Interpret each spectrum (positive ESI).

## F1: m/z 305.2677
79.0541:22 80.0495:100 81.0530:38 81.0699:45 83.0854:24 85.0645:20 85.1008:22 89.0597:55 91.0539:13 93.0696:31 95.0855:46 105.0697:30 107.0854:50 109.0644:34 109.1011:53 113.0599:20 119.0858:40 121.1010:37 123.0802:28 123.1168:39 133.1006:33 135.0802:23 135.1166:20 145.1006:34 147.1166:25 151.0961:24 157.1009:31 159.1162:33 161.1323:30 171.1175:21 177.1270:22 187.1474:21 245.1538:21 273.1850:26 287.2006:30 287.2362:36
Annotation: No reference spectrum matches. Formula: undetermined. By mass alone: 105.0697 C8H9+, 95.0855 C7H11+, 93.0696 C7H9+, 91.0539 C7H7+, 89.0597 C4H9O2+, 85.1008 C6H13+, 85.0645 C5H9O+, 83.0854 C6H11+, 81.0699 C6H9+, 80.0495 C5H6N+, 79.0541 C6H7+. Possible markers: 89.0597 (polyethylene glycol unit). Elutes at 10.7 min.

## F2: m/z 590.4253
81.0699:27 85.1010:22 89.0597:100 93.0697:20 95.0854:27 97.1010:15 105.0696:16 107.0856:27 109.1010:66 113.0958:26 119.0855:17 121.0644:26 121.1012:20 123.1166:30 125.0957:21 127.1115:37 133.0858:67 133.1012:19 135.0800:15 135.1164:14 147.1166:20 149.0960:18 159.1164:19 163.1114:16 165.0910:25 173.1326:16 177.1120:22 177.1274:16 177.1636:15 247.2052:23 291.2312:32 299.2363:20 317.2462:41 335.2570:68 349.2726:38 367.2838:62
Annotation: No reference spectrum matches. Formula: undetermined. By mass alone: 173.1326 C13H17+, 165.0910 C10H13O2+, 163.1114 C11H15O+, 159.1164 C12H15+, 149.0960 C10H13O+, 147.1166 C11H15+, 135.1164 C10H15+, 135.0800 C9H11O+, 127.1115 C8H15O+, 125.0957 C8H13O+, 123.1166 C9H15+, 121.1012 C9H13+, 121.0644 C8H9O+, 119.0855 C9H11+, 113.0958 C7H13O+, 109.1010 C8H13+, 107.0856 C8H11+, 105.0696 C8H9+, 97.1010 C7H13+, 95.0854 C7H11+, 93.0697 C7H9+, 89.0597 C4H9O2+, 85.1010 C6H13+, 81.0699 C6H9+. Possible markers: 89.0597 (polyethylene glycol unit). Elutes at 10.7 min.

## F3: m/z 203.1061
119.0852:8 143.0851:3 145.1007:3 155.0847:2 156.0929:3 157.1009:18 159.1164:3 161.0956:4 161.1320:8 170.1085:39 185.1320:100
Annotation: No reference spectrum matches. Formula: undetermined. By mass alone: 157.1009 C12H13+, 119.0852 C9H11+. Elutes at 10.4 min.

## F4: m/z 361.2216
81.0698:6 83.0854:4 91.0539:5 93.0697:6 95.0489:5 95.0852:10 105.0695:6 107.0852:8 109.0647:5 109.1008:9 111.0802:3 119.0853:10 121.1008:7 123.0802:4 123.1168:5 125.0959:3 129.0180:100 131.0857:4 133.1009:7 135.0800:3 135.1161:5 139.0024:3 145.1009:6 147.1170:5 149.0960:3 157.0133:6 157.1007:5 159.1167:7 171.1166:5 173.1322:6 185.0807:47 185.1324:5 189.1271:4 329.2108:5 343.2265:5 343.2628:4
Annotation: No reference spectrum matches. Formula: undetermined. By mass alone: 159.1167 C12H15+, 157.0133 C6H5O5+, 147.1170 C11H15+, 129.0180 C5H5O4+, 121.1008 C9H13+, 119.0853 C9H11+, 109.1008 C8H13+, 107.0852 C8H11+, 105.0695 C8H9+, 95.0852 C7H11+, 93.0697 C7H9+, 81.0698 C6H9+. Elutes at 10.5 min.

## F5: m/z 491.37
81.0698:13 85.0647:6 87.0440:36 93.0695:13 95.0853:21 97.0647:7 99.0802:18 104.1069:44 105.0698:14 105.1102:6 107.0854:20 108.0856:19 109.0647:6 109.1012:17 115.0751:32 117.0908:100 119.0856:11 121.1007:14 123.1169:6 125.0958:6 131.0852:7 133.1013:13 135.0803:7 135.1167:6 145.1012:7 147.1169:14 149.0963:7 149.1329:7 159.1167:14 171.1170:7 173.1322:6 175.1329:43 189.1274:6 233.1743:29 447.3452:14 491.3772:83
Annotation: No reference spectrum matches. Formula: undetermined. By mass alone: 173.1322 C13H17+, 171.1170 C13H15+, 159.1167 C12H15+, 149.0963 C10H13O+, 147.1169 C11H15+, 135.1167 C10H15+, 135.0803 C9H11O+, 131.0852 C10H11+, 125.0958 C8H13O+, 123.1169 C9H15+, 121.1007 C9H13+, 119.0856 C9H11+, 117.0908 C6H13O2+, 115.0751 C6H11O2+, 109.1012 C8H13+, 109.0647 C7H9O+, 107.0854 C8H11+, 105.0698 C8H9+, 104.1069 C5H14NO+, 99.0802 C6H11O+, 97.0647 C6H9O+, 95.0853 C7H11+, 93.0695 C7H9+, 87.0440 C4H7O2+, 85.0647 C5H9O+, 81.0698 C6H9+. Possible markers: 104.1069 (choline). Elutes at 10.7 min.

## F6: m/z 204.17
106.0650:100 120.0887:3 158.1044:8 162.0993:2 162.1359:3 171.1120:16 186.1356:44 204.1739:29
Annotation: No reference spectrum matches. Formula: undetermined. Elutes at 10.4 min.

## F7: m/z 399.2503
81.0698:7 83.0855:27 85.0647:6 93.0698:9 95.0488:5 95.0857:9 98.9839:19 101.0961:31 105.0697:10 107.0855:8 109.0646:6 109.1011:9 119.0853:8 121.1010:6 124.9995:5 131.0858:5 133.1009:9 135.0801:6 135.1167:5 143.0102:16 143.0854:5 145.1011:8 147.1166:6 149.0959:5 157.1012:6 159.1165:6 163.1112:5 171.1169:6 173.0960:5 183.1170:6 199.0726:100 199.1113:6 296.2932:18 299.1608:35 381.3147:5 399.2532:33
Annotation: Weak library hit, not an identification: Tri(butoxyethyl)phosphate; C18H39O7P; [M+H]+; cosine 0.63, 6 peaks. Formula: undetermined. By mass alone: 171.1169 C13H15+, 159.1165 C12H15+, 157.1012 C12H13+, 147.1166 C11H15+, 143.0854 C11H11+, 135.0801 C9H11O+, 131.0858 C10H11+, 121.1010 C9H13+, 119.0853 C9H11+, 109.1011 C8H13+, 109.0646 C7H9O+, 107.0855 C8H11+, 105.0697 C8H9+, 101.0961 C6H13O+, 95.0857 C7H11+, 93.0698 C7H9+, 85.0647 C5H9O+, 83.0855 C6H11+, 81.0698 C6H9+. Elutes at 10.5 min.

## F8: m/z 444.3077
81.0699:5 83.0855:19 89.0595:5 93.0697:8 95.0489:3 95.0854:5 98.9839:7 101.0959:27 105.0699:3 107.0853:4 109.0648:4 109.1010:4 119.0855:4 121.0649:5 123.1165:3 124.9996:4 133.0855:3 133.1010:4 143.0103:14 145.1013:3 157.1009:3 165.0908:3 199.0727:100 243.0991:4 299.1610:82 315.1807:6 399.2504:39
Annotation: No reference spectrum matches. Formula: undetermined. By mass alone: 121.0649 C8H9O+, 101.0959 C6H13O+, 95.0854 C7H11+, 93.0697 C7H9+, 83.0855 C6H11+. Elutes at 10.4 min.

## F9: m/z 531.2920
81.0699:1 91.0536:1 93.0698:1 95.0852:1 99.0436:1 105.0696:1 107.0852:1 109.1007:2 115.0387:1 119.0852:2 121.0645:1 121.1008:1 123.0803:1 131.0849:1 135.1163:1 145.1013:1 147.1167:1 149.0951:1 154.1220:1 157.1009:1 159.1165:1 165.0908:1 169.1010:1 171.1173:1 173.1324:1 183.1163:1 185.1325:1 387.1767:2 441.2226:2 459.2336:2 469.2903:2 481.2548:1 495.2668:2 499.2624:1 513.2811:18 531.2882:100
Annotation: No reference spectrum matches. Formula: undetermined. By mass alone: 121.1008 C9H13+, 119.0852 C9H11+, 109.1007 C8H13+, 107.0852 C8H11+, 93.0698 C7H9+. Elutes at 10.6 min.

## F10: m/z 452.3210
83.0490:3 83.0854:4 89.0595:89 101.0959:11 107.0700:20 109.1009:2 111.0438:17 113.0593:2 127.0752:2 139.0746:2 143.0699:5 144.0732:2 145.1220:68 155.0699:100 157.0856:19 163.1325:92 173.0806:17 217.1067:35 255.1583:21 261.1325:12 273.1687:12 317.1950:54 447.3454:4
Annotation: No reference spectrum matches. Formula: undetermined. By mass alone: 173.0806 C8H13O4+, 163.1325 C8H19O3+, 157.0856 C8H13O3+, 155.0699 C8H11O3+, 145.1220 C8H17O2+, 143.0699 C7H11O3+, 111.0438 C6H7O2+, 107.0700 C4H11O3+, 101.0959 C6H13O+, 89.0595 C4H9O2+. Possible markers: 89.0595 (polyethylene glycol unit). Elutes at 10.3 min.

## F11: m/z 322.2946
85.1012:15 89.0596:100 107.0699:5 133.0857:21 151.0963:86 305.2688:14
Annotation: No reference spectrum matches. Formula: undetermined. By mass alone: 151.0963 C6H15O4+, 107.0699 C4H11O3+, 89.0596 C4H9O2+, 85.1012 C6H13+. Possible markers: 89.0596 (polyethylene glycol unit). Elutes at 10.7 min.

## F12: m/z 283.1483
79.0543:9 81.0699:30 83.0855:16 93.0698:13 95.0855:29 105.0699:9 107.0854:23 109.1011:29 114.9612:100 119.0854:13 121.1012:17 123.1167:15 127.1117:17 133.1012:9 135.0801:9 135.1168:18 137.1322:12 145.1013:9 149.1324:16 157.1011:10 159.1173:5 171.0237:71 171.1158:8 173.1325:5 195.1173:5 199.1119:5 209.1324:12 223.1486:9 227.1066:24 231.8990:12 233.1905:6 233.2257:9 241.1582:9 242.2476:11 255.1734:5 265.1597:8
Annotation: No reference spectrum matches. Formula: undetermined. By mass alone: 149.1324 C11H17+, 137.1322 C10H17+, 135.1168 C10H15+, 135.0801 C9H11O+, 127.1117 C8H15O+, 123.1167 C9H15+, 121.1012 C9H13+, 119.0854 C9H11+, 109.1011 C8H13+, 107.0854 C8H11+, 105.0699 C8H9+, 95.0855 C7H11+, 93.0698 C7H9+, 83.0855 C6H11+, 81.0699 C6H9+, 79.0543 C6H7+. Elutes at 10.6 min.

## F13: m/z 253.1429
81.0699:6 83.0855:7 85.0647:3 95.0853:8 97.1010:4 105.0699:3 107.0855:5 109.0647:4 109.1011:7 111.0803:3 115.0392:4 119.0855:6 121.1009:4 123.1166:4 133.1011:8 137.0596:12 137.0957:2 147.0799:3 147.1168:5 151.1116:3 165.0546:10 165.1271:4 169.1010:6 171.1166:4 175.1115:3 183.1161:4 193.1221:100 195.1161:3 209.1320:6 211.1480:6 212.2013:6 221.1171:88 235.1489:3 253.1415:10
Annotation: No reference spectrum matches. Formula: undetermined. By mass alone: 137.0596 C8H9O2+, 119.0855 C9H11+, 109.1011 C8H13+, 95.0853 C7H11+, 83.0855 C6H11+, 81.0699 C6H9+. Elutes at 10.5 min.

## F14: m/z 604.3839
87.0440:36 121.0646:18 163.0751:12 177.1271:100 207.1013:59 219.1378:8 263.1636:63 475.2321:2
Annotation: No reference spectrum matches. Formula: undetermined. By mass alone: 121.0646 C8H9O+, 87.0440 C4H7O2+. Elutes at 10.6 min.

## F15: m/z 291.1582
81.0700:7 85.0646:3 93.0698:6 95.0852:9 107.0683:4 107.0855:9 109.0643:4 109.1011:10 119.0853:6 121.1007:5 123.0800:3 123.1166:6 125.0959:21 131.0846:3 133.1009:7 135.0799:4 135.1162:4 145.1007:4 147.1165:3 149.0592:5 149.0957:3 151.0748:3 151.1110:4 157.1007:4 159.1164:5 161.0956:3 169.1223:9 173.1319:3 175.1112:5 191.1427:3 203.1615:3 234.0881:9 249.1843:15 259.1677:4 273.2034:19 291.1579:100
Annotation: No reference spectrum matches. Formula: undetermined. By mass alone: 173.1319 C13H17+, 169.1223 C10H17O2+, 159.1164 C12H15+, 157.1007 C12H13+, 149.0957 C10H13O+, 147.1165 C11H15+, 135.1162 C10H15+, 135.0799 C9H11O+, 131.0846 C10H11+, 125.0959 C8H13O+, 123.1166 C9H15+, 123.0800 C8H11O+, 121.1007 C9H13+, 119.0853 C9H11+, 109.1011 C8H13+, 109.0643 C7H9O+, 107.0855 C8H11+, 95.0852 C7H11+, 93.0698 C7H9+, 85.0646 C5H9O+, 81.0700 C6H9+. Elutes at 10.5 min.

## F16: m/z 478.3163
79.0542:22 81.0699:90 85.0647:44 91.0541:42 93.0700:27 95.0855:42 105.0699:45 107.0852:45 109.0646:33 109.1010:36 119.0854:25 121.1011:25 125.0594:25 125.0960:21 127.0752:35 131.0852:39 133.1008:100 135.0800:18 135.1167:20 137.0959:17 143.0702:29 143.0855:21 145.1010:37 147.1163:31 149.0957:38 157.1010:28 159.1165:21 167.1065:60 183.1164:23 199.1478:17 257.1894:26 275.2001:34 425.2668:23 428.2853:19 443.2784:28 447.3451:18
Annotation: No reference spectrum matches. Formula: undetermined. By mass alone: 159.1165 C12H15+, 157.1010 C12H13+, 149.0957 C10H13O+, 147.1163 C11H15+, 143.0855 C11H11+, 143.0702 C7H11O3+, 137.0959 C9H13O+, 135.1167 C10H15+, 135.0800 C9H11O+, 131.0852 C10H11+, 127.0752 C7H11O2+, 125.0960 C8H13O+, 125.0594 C7H9O2+, 121.1011 C9H13+, 119.0854 C9H11+, 109.1010 C8H13+, 109.0646 C7H9O+, 107.0852 C8H11+, 105.0699 C8H9+, 95.0855 C7H11+, 93.0700 C7H9+, 91.0541 C7H7+, 85.0647 C5H9O+, 81.0699 C6H9+, 79.0542 C6H7+. Possible markers: 91.0541 (benzyl or tropylium). Elutes at 10.4 min.
